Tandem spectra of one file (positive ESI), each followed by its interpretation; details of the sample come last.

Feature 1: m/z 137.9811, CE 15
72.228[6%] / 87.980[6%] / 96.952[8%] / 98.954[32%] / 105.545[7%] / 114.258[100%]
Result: Likely inorganic or metal-containing ion. A better scan would help confirm this. tR 14.9 min.

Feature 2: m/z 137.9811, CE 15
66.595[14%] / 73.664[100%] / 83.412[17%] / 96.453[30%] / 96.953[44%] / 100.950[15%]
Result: Likely inorganic or metal-containing ion. A better scan would help confirm this. tR 14.9 min.

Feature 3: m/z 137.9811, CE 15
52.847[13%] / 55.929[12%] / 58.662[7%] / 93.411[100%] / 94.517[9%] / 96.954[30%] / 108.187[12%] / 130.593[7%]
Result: Likely inorganic or metal-containing ion. A better scan would help confirm this. tR 14.9 min.

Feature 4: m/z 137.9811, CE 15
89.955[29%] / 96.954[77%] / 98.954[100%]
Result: Likely inorganic or metal-containing ion. A better scan would help confirm this. tR 15.0 min.

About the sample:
Mass spectrometer: Waters SYNAPT G2-S
